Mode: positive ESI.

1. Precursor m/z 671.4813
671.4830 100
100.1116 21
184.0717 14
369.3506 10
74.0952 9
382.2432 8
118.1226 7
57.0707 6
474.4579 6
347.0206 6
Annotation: By mass alone: 118.1226 C6H16NO+, 100.1116 C6H14N+, 74.0952 C4H12N+, 57.0707 C4H9+. No formula scored well. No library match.

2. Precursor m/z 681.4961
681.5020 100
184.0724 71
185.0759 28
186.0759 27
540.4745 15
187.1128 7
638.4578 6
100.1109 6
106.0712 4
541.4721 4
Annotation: Precursor loses C2H8NO4P to 540.4745. By mass alone: 100.1109 C6H14N+. No formula scored well. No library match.

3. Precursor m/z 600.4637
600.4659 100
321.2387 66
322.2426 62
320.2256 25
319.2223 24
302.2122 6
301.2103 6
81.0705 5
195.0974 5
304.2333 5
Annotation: By mass alone: 81.0705 C6H9+. No formula scored well. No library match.

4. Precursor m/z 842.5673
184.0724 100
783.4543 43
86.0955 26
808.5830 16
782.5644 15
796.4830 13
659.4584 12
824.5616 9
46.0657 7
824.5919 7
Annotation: Best ion formula, uncertain: C47H82NNaO8P+.
Peak formulas, by exact mass: 46.0657: C2H8N+; 86.0955: C5H12N+; 659.4584: C34H69NaO8P+; 824.5616: C47H80NNaO7P+ loss of H2O

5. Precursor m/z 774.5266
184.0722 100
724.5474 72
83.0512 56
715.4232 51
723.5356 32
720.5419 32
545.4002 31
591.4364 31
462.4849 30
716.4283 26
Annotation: Best ion formula, uncertain: C41H77NO10P+.

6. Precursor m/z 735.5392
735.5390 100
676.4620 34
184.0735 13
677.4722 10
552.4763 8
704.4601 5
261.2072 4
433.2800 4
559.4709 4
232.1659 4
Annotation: Tentatively the lipid SM 35:3;O2 (C40H77N2O6P, [M+Na]+).
Peak formulas, by exact mass: 232.1659: C13H23NNaO+; 676.4620: C37H68NNaO6P+ loss of C3H9N; 677.4722: C37H69NNaO6P+•; 735.5390: C40H77N2NaO6P+ (precursor)

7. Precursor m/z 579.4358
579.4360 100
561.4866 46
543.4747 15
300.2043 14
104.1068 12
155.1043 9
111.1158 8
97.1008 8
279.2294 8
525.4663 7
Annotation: By mass alone: 111.1158 C8H15+, 104.1068 C5H14NO+, 97.1008 C7H13+. Commonly read as 104.1068 (choline), though other structures fit. No formula scored well. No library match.

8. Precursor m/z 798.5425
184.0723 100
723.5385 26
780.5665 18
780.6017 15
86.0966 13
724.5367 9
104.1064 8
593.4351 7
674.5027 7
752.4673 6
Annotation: By mass alone: 104.1064 C5H14NO+, 86.0966 C5H12N+. No formula scored well. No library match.

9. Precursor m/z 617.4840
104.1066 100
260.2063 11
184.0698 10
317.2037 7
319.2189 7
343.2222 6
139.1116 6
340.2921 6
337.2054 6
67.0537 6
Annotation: By mass alone: 104.1066 C5H14NO+, 67.0537 C5H7+. Commonly read as 104.1066 (choline), though other structures fit. No formula scored well. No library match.

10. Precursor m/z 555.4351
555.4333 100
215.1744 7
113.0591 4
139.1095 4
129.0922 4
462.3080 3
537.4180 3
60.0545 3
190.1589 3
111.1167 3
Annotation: By mass alone: 111.1167 C8H15+. No formula scored well. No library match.

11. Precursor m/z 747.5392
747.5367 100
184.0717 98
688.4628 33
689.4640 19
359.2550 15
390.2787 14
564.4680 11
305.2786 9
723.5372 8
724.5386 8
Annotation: Precursor loses C3H9N to 688.4628. No formula scored well. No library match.

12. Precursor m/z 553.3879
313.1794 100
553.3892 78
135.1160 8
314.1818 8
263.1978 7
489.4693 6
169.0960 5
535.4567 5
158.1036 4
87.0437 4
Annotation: Best ion formula, uncertain: C30H58NaO5S+.
Possible structures for C30H58O5S [M+Na]+ (probability): Didodecyl 3,3'-sulphinylbispropionate, CCCCCCCCCCCCOC(=O)CC[S+]([O-])CCC(=O)OCCCCCCCCCCCC 0.37; something else 0.63
Peak formulas, by exact mass: 135.1160: C10H15+; 263.1978: C15H28NaO2+; 313.1794: C15H30NaO3S+; 553.3892: C30H58NaO5S+ (precursor)

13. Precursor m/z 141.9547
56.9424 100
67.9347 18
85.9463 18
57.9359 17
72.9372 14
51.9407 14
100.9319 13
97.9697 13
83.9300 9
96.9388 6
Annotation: Likely inorganic or metal-containing ion.

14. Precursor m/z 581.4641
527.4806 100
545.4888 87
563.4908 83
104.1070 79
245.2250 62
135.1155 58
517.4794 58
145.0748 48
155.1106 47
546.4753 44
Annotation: Precursor loses HCl to 545.4888. By mass alone: 104.1070 C5H14NO+. Commonly read as 104.1070 (choline), though other structures fit. No formula scored well. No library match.

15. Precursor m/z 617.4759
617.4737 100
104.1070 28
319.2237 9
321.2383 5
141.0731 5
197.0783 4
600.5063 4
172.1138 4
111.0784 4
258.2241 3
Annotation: By mass alone: 104.1070 C5H14NO+. Commonly read as 104.1070 (choline), though other structures fit. No formula scored well. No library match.

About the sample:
Source: Homo sapiens
Instrument: 6545 Q-TOF LC/MS
Study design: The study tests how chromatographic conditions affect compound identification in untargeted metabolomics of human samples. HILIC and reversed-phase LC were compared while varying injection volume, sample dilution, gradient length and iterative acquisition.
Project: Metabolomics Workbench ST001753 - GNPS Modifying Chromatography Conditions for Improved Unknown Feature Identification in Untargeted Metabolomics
